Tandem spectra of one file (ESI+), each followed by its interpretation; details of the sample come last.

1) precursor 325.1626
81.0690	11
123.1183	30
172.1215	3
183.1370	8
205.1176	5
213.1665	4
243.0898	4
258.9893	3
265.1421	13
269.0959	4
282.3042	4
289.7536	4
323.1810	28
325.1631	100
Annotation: Best ion formula, uncertain: C15H26NaO6+. Retention time: 5.1 min.

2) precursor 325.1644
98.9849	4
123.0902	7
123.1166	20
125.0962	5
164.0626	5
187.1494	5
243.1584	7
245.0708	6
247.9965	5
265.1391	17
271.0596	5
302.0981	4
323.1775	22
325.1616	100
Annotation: Best ion formula, uncertain: C15H26NaO6+. A better scan would help confirm this. Retention time: 5.1 min.

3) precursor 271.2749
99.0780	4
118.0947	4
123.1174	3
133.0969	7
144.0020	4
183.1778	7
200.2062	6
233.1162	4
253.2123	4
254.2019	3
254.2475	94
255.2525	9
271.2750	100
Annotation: Best ion formula, uncertain: C16H35N2O+. The call may need more than this one scan. Retention time: 5.1 min.
Ranked candidates for C16H34N2O [M+H]+: putrescine-C12:0, CCCCCCCCCCCC(=O)NCCCCN (0.30) | other (0.70)
Fragment ions: 271.2750: C16H35N2O+ precursor | 254.2475: C16H32NO+

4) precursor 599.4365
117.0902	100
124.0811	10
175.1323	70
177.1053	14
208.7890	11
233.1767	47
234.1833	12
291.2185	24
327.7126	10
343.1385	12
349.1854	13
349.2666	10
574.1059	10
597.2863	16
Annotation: Ion formula C30H63O11+; adduct and structure open. Retention time: 5.1 min.

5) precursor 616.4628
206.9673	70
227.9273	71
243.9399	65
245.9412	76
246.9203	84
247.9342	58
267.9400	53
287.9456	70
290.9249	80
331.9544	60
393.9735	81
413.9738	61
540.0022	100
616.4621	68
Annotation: Best ion formula, uncertain: C30H66NO11+. A better scan would help confirm this. Much of the strong signal is not assigned to this ion. Retention time: 5.1 min.

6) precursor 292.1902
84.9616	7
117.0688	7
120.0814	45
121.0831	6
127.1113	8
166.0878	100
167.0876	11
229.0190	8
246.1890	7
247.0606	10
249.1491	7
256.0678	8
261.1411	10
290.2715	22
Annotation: Tentatively Phe-C8:0, CCCCCCCC(=O)NC(Cc1ccccc1)C(=O)O (C17H25NO3, [M+H]+). A better scan would help confirm this. Retention time: 5.2 min.
Ranked candidates for C17H25NO3 [M+H]+: Phe-C8:0, CCCCCCCC(=O)NC(Cc1ccccc1)C(=O)O (0.63) | other (0.37)
Fragment ions: 249.1491: C15H21O3+ | 166.0878: C9H12NO2+ | 127.1113: C8H15O+ | 120.0814: C8H10N+

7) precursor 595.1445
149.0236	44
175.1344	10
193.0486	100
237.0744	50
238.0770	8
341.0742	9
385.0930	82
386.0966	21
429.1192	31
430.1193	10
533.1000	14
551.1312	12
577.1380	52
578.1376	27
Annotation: Ion formula C30H27O13+; adduct and structure open. A better scan would help confirm this. Retention time: 5.2 min.

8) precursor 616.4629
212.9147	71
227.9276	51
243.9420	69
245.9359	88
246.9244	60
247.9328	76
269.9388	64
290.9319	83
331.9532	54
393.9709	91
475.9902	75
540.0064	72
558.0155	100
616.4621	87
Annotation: Best ion formula, uncertain: C30H66NO11+. A better scan would help confirm this. Much of the strong signal is not assigned to this ion. Retention time: 5.1 min.

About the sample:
Species: Homo sapiens
MS platform: maXis
Preparation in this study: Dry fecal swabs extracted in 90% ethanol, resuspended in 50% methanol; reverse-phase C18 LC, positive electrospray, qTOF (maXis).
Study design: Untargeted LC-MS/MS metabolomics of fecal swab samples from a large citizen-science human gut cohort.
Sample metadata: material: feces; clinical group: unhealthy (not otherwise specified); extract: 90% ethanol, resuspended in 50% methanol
Dataset: AmericanGut3K dataset
Repository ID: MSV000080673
